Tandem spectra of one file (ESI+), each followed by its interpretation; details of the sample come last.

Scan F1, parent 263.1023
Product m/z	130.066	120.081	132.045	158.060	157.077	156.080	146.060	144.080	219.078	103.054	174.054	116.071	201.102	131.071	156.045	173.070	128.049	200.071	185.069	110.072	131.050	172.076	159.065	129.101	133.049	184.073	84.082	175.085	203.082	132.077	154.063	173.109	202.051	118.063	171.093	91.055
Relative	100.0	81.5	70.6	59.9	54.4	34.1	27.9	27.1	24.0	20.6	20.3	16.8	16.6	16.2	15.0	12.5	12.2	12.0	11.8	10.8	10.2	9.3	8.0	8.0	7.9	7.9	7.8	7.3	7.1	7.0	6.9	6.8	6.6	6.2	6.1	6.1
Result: Formula candidates: C13H15N2O4+, score 0.73. Top candidate: [M+H]+ of C13H14N2O4. If C13H15N2O4+: fragments: 219.078 C11H11N2O3+, 203.082 C11H11N2O2+, 202.051 C11H8NO3+, 201.102 C12H13N2O+, 200.071 C12H10NO2+, 185.069 C11H9N2O+, 174.054 C10H8NO2+, 173.109 C11H13N2+, 173.070 C10H9N2O+, 172.076 C11H10NO+, 171.093 C11H11N2+, 158.060 C10H8NO+, 157.077 C10H9N2+, 156.080 C11H10N+, 156.045 C10H6NO+, 154.063 C11H8N+, 146.060 C9H8NO+, 144.080 C10H10N+, 132.045 C8H6NO+, 131.050 C9H7O+, 130.066 C9H8N+, 128.049 C9H6N+, 120.081 C8H10N+, 118.063 C8H8N+, 116.071 C5H10NO2+, 103.054 C8H7+, 91.055 C7H7+, 84.082 C5H10N+. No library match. It comes off at 138 s.

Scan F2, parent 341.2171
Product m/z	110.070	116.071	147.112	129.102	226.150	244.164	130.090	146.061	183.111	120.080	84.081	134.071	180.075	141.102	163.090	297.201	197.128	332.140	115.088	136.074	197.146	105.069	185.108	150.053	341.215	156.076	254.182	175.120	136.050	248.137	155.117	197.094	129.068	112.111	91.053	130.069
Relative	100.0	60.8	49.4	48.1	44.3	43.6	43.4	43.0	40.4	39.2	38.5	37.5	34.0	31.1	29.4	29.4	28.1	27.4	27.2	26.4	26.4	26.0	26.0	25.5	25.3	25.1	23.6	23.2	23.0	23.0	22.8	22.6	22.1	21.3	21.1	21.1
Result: Small ions: 116.071 C5H10NO2+, 115.088 C5H11N2O+, 112.111 C7H14N+, 84.081 C5H10N+. Possible markers: 84.081 (lysine or pipecolate immonium). No confident formula. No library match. It comes off at 123 s.

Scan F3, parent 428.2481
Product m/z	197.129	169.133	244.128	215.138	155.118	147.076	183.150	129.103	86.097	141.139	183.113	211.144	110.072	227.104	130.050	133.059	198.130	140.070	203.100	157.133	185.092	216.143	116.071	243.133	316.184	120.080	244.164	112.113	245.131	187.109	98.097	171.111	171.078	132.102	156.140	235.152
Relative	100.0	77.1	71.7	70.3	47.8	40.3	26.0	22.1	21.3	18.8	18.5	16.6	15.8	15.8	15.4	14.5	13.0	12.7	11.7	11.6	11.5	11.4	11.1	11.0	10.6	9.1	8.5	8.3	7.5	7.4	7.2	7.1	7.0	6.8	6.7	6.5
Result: Ion C19H34N5O6+, likely [M+H]+ of C19H33N5O6; structure open. A better scan would help confirm this. (p = 0.75). It comes off at 138 s.
Assigned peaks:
  86.097 C5H12N+
  98.097 C6H12N+
  110.072 C5H8N3+
  112.113 C7H14N+
  116.071 C5H10NO2+
  120.080 C8H10N+
  129.103 C6H13N2O+
  130.050 C5H8NO3+
  132.102 C6H14NO2+
  140.070 C7H10NO2+
  141.139 C8H17N2+
  147.076 C5H11N2O3+
  155.118 C8H15N2O+
  156.140 C9H18NO+
  157.133 C8H17N2O+
  169.133 C9H17N2O+
  171.078 C7H11N2O3+
  183.113 C9H15N2O2+
  183.150 C10H19N2O+
  185.092 C8H13N2O3+
  187.109 C8H15N2O3+
  197.129 C10H17N2O2+
  211.144 C11H19N2O2+
  215.138 C10H19N2O3+
  227.104 C10H15N2O4+
  235.152 C11H23O5+ (loss of C8H11N5O)
  244.128 C10H18N3O4+ (loss of C9H16N2O2)
  244.164 C11H22N3O3+ (loss of C8H12N2O3)
  316.184 C14H26N3O5+ (loss of C5H8N2O)

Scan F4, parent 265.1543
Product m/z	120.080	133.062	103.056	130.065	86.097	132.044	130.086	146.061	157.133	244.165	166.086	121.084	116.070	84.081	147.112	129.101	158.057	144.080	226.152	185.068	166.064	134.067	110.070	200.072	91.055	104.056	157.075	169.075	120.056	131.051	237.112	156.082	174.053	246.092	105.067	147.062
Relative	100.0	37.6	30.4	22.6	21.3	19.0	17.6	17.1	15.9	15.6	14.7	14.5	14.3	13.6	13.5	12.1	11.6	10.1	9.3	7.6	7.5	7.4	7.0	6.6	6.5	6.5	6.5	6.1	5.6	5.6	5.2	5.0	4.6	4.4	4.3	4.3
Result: Ion C14H21N2O3+, likely [M+H]+ of C14H20N2O3; structure open. Likely class: Carboxylic acids and derivatives. (p = 0.80). It comes off at 118 s.
Assigned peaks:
  84.081 C5H10N+ (loss of C9H11NO3)
  86.097 C5H12N+ (loss of C9H9NO3)
  91.055 C7H7+ (loss of C7H14N2O3)
  103.056 C8H7+ (loss of C6H14N2O3)
  105.067 C3H9N2O2+ (loss of C11H12O)
  116.070 C5H10NO2+ (loss of C9H11NO)
  120.080 C8H10N+ (loss of C6H11NO3)
  129.101 C6H13N2O+ (loss of C8H8O2)
  130.065 C9H8N+ (loss of C5H13NO3)
  130.086 C6H12NO2+ (loss of C8H9NO)
  131.051 C9H7O+ (loss of C5H14N2O2)
  132.044 C8H6NO+ (loss of C6H15NO2)
  133.062 C4H9N2O3+ (loss of C10H12)
  144.080 C10H10N+ (loss of C4H11NO3)
  146.061 C9H8NO+ (loss of C5H13NO2)
  147.112 C6H15N2O2+ (loss of C8H6O)
  156.082 C11H10N+ (loss of C3H11NO3)
  157.133 C8H17N2O+ (loss of C6H4O2)
  166.064 C12H8N+ (loss of C2H13NO3)
  166.086 C9H12NO2+ (loss of C5H9NO)
  169.075 C11H9N2+ (loss of C3H12O3)

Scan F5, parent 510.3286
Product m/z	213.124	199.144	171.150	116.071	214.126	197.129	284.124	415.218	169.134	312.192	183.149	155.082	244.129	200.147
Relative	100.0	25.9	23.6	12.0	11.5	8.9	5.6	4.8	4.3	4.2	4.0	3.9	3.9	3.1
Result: [M+H]+ of C25H43N5O6; probably CC(C)C(N)C(=O)NC(C(=O)NC(C(=O)N1CCCC1C(=O)N1CCCC1C(=O)O)C(C)C)C(C)C or a near isomer. Likely class: Polypeptides. (p = 0.76). It comes off at 163 s.
Assigned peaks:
  116.071 C5H10NO2+
  169.134 C9H17N2O+
  171.150 C9H19N2O+
  183.149 C10H19N2O+
  197.129 C10H17N2O2+
  199.144 C10H19N2O2+
  213.124 C10H17N2O3+
  284.124 C12H18N3O5+
Possible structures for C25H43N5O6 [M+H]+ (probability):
  76% CC(C)C(N)C(=O)NC(C(=O)NC(C(=O)N1CCCC1C(=O)N1CCCC1C(=O)O)C(C)C)C(C)C
  24% not listed

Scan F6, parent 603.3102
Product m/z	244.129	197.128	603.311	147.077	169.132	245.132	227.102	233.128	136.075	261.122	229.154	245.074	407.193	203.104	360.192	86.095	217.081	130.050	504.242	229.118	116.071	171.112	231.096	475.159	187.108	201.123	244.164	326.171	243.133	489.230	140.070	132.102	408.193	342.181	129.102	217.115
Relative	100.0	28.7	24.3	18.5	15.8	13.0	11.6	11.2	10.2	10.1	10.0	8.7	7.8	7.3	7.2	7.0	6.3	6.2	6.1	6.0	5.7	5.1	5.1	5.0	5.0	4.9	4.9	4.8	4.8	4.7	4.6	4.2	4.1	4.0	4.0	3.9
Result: [M+H]+ of C29H42N6O8; probably CC(C)C(N)C(=O)N1CCCC1C(=O)NC(Cc1ccc(O)cc1)C(=O)N1CCCC1C(=O)NC(CCC(N)=O)C(=O)O or a near isomer. Likely class: Polypeptides. (p = 0.76). It comes off at 124 s.
Assigned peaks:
  86.095 C5H12N+
  116.071 C5H10NO2+
  130.050 C5H8NO3+
  132.102 C6H14NO2+
  136.075 C8H10NO+
  147.077 C5H11N2O3+
  171.112 C8H15N2O2+
  187.108 C8H15N2O3+
  197.128 C10H17N2O2+
  201.123 C9H17N2O3+
  229.154 C11H21N2O3+
  233.128 C13H17N2O2+
  244.129 C10H18N3O4+
  244.164 C11H22N3O3+
  475.159 C20H23N6O8+ (loss of C9H20)
  504.242 C24H34N5O7+ (loss of C5H9NO)
  603.311 C29H43N6O8+ (precursor)
Possible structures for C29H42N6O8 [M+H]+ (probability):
  76% CC(C)C(N)C(=O)N1CCCC1C(=O)NC(Cc1ccc(O)cc1)C(=O)N1CCCC1C(=O)NC(CCC(N)=O)C(=O)O
  24% not listed

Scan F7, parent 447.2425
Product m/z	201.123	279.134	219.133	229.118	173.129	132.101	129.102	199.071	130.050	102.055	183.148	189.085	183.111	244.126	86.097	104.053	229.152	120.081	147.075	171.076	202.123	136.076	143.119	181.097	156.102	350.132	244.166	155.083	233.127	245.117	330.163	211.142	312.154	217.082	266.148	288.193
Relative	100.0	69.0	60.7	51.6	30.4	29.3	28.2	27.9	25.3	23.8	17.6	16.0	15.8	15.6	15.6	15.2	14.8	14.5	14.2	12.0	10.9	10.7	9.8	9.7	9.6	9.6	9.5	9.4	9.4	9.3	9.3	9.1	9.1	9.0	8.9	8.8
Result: Ion C19H35N4O8+, likely [M+H]+ of C19H34N4O8; structure open. A better scan would help confirm this. (p = 0.83). It comes off at 136 s.
Assigned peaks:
  86.097 C5H12N+
  102.055 C4H8NO2+
  120.081 C8H10N+
  129.102 C6H13N2O+
  130.050 C5H8NO3+
  132.101 C6H14NO2+
  136.076 C8H10NO+
  143.119 C7H15N2O+
  147.075 C5H11N2O3+
  155.083 C7H11N2O2+
  156.102 C8H14NO2+
  171.076 C7H11N2O3+
  173.129 C8H17N2O2+
  181.097 C9H13N2O2+
  183.111 C9H15N2O2+
  183.148 C10H19N2O+
  199.071 C8H11N2O4+
  201.123 C9H17N2O3+
  202.123 C13H16NO+
  217.082 C8H13N2O5+
  219.133 C9H19N2O4+
  229.118 C10H17N2O4+
  229.152 C11H21N2O3+
  244.166 C11H22N3O3+
  245.117 C15H17O3+
  266.148 C13H20N3O3+ (loss of C6H15NO5)
  312.154 C14H22N3O5+ (loss of C5H13NO3)
  330.163 C14H24N3O6+ (loss of C5H11NO2)

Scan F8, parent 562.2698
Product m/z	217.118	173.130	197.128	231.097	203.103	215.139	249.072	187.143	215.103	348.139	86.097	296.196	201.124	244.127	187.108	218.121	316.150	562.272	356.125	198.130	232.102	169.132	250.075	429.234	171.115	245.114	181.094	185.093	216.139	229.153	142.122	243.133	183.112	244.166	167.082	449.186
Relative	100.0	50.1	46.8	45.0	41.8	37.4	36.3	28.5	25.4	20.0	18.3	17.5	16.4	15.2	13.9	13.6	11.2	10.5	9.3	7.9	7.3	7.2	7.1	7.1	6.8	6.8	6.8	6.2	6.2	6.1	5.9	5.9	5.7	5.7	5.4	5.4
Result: Ion C23H40N5O11+, likely [M+H]+ of C23H39N5O11; structure open. A better scan would help confirm this. (p = 0.92). It comes off at 125 s.
Assigned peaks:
  86.097 C5H12N+
  142.122 C8H16NO+
  167.082 C8H11N2O2+
  171.115 C8H15N2O2+
  173.130 C8H17N2O2+
  181.094 C4H13N4O4+
  183.112 C9H15N2O2+
  185.093 C8H13N2O3+
  187.108 C8H15N2O3+
  187.143 C9H19N2O2+
  197.128 C10H17N2O2+
  201.124 C9H17N2O3+
  203.103 C8H15N2O4+
  215.103 C9H15N2O4+
  215.139 C10H19N2O3+
  216.139 C14H18NO+
  217.118 C9H17N2O4+
  229.153 C11H21N2O3+
  231.097 C9H15N2O5+
  243.133 C11H19N2O4+
  244.166 C11H22N3O3+
  245.114 C10H17N2O5+
  449.186 C17H29N4O10+ (loss of C6H11NO)
  562.272 C23H40N5O11+ (precursor)

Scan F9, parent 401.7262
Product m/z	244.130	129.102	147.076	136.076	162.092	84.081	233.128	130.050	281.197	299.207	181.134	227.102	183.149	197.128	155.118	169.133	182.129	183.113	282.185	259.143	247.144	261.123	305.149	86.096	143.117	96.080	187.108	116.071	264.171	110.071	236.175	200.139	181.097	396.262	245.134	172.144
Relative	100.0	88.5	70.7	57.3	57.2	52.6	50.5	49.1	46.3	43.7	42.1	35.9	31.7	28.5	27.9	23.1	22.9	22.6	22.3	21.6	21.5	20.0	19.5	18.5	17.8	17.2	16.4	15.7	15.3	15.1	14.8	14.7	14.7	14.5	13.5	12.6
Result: Small ions: 116.071 C5H10NO2+, 86.096 C5H12N+, 84.081 C5H10N+. Possible markers: 86.096 (leucine or isoleucine immonium), 84.081 (lysine or pipecolate immonium). No confident formula. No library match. It comes off at 147 s.

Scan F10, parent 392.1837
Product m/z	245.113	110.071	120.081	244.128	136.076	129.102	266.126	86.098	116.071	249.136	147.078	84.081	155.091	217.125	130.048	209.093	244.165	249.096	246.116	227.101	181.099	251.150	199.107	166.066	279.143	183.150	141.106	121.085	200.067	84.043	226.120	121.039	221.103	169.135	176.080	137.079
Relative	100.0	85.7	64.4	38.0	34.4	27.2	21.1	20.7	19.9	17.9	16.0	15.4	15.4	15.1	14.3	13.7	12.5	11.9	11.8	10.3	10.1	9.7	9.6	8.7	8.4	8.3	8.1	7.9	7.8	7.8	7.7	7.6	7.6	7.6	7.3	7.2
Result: Tentative composition C19H26N3O6+. (p = 0.55). It comes off at 141 s.
Assigned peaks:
  84.043 C4H6NO+
  84.081 C5H10N+
  86.098 C5H12N+
  110.071 C5H8N3+
  116.071 C5H10NO2+
  120.081 C8H10N+
  121.039 C6H5N2O+
  129.102 C6H13N2O+
  130.048 C5H8NO3+
  136.076 C8H10NO+
  147.078 C5H11N2O3+
  166.066 C12H8N+
  169.135 C9H17N2O+
  176.080 C9H10N3O+
  183.150 C10H19N2O+
  199.107 C9H15N2O3+ (loss of C10H11NO3)
  200.067 C7H10N3O4+ (loss of C12H16O2)
  209.093 C10H13N2O3+ (loss of C9H13NO3)
  217.125 C14H17O2+ (loss of C5H9N3O4)
  221.103 C9H17O6+ (loss of C10H9N3)
  226.120 C10H16N3O3+ (loss of C9H10O3)
  227.101 C10H15N2O4+ (loss of C9H11NO2)
  244.128 C10H18N3O4+ (loss of C9H8O2)
  244.165 C11H22N3O3+ (loss of C8H4O3)
  245.113 C10H17N2O5+ (loss of C9H9NO)
Possible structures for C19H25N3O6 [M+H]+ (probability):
  38% NC(Cc1ccccc1)C(=O)N1CCC(C(=O)NC(CC(=O)O)C(=O)O)CC1
  62% not listed

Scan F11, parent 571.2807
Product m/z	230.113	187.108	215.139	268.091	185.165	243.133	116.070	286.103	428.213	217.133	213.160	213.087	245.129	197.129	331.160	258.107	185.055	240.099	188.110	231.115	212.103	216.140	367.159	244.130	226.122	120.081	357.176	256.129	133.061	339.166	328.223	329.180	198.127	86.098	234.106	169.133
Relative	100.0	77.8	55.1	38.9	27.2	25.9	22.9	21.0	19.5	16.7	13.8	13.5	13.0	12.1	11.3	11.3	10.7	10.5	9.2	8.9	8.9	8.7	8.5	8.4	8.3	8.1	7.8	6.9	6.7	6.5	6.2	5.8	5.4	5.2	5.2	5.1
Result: Small ions: 116.070 C5H10NO2+, 86.098 C5H12N+. Formula candidates: C22H43N4O13+, score 0.08. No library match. It comes off at 122 s.

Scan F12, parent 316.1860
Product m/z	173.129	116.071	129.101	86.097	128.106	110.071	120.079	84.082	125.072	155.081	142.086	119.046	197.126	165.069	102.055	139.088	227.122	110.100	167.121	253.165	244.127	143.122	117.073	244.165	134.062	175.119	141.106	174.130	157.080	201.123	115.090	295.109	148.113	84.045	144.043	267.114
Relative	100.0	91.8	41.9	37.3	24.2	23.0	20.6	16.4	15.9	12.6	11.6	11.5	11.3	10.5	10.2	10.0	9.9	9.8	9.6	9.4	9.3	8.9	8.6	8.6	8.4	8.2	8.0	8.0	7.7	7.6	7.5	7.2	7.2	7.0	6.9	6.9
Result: Tentative composition C14H26N3O5+. Likely class: Carboxylic acids and derivatives. (p = 0.57). It comes off at 142 s.
Assigned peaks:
  84.045 C4H6NO+
  84.082 C5H10N+
  86.097 C5H12N+
  102.055 C4H8NO2+
  110.071 C5H8N3+
  116.071 C5H10NO2+
  119.046 C3H7N2O3+ (loss of C11H19NO2)
  120.079 C8H10N+ (loss of C6H16N2O5)
  125.072 C6H9N2O+ (loss of C8H17NO4)
  128.106 C7H14NO+ (loss of C7H12N2O4)
  129.101 C6H13N2O+ (loss of C8H13NO4)
  134.062 C8H8NO+ (loss of C6H18N2O4)
  139.088 C7H11N2O+ (loss of C7H15NO4)
  142.086 C7H12NO2+ (loss of C7H14N2O3)
  144.043 C9H6NO+ (loss of C5H20N2O4)
  148.113 C10H14N+ (loss of C4H12N2O5)
  155.081 C7H11N2O2+ (loss of C7H15NO3)
  165.069 C13H9+ (loss of CH17N3O5)
  173.129 C8H17N2O2+ (loss of C6H9NO3)
  201.123 C9H17N2O3+ (loss of C5H9NO2)
  244.127 C10H18N3O4+ (loss of C4H8O)
  244.165 C11H22N3O3+ (loss of C3H4O2)
Possible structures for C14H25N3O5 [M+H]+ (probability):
  19% Thr-Val-Pro, CC(C)C(NC(=O)C(N)C(C)O)C(=O)N1CCCC1C(=O)O
  9% Leu-Ser-Pro, CC(C)CC(N)C(=O)NC(CO)C(=O)N1CCCC1C(=O)O
  7% Ser-Leu-Pro, CC(C)CC(NC(=O)C(N)CO)C(=O)N1CCCC1C(=O)O
  6% Ser-Ile-Pro, CCC(C)C(NC(=O)C(N)CO)C(=O)N1CCCC1C(=O)O
  59% not listed

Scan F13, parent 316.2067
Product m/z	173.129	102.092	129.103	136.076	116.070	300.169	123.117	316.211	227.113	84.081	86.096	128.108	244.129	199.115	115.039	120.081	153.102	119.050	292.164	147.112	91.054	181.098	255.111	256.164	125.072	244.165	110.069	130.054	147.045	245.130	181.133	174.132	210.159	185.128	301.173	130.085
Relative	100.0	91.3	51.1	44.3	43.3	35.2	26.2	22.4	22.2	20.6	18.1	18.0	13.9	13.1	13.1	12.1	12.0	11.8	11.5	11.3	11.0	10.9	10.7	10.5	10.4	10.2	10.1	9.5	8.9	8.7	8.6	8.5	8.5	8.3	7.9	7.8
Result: Small ions: 116.070 C5H10NO2+, 86.096 C5H12N+, 84.081 C5H10N+. Possible markers: 86.096 (leucine or isoleucine immonium), 84.081 (lysine or pipecolate immonium). No confident formula. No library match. It comes off at 132 s.

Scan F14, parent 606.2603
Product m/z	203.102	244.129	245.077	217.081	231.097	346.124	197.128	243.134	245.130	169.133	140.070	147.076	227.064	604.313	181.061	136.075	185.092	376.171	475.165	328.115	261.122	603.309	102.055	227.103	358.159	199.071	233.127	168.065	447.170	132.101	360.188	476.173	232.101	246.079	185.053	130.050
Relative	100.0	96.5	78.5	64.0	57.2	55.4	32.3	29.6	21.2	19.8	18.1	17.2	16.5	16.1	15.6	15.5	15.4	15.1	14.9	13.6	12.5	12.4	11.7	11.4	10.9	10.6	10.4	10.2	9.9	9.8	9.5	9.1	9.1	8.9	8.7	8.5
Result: Ion C24H40N5O13+, likely [M+H]+ of C24H39N5O13; structure open. (p = 0.81). It comes off at 130 s.
Assigned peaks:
  102.055 C4H8NO2+
  130.050 C5H8NO3+
  136.075 C8H10NO+
  140.070 C7H10NO2+
  147.076 C5H11N2O3+
  168.065 C8H10NO3+
  169.133 C9H17N2O+
  181.061 C8H9N2O3+
  185.092 C8H13N2O3+
  197.128 C10H17N2O2+
  199.071 C8H11N2O4+
  203.102 C8H15N2O4+
  227.103 C10H15N2O4+
  231.097 C9H15N2O5+
  243.134 C11H19N2O4+
  244.129 C10H18N3O4+
  245.077 C9H13N2O6+
  475.165 C18H27N4O11+ (loss of C6H13NO2)

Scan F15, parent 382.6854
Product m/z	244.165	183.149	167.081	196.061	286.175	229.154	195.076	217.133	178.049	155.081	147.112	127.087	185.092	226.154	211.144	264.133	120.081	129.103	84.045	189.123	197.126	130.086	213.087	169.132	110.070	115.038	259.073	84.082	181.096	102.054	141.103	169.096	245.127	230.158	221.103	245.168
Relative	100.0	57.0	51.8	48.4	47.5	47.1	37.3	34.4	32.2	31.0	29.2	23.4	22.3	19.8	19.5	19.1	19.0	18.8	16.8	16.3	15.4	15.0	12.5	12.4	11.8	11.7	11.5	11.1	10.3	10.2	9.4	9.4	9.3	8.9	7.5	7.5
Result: Small ions: 102.054 C4H8NO2+, 84.082 C5H10N+. No confident formula. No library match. It comes off at 115 s.

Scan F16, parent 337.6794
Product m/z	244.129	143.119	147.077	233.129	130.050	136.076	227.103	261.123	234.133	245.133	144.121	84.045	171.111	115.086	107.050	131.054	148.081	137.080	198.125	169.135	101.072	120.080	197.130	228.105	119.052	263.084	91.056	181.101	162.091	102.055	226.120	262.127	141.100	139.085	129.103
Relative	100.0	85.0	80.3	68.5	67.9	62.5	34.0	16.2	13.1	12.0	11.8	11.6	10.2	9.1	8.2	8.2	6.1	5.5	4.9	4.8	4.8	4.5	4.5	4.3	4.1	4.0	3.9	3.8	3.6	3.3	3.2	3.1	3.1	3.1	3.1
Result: Small ions: 115.086 C5H11N2O+, 84.045 C4H6NO+. No confident formula. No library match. It comes off at 162 s.

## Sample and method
Source given for the study: environmental samples
Acquired on: maXis
Preparation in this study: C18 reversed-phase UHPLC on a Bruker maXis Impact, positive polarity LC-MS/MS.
Material: bacterial isolate
Setting: cave
Dataset: Cave Bacteria Metabolic Profiling
MassIVE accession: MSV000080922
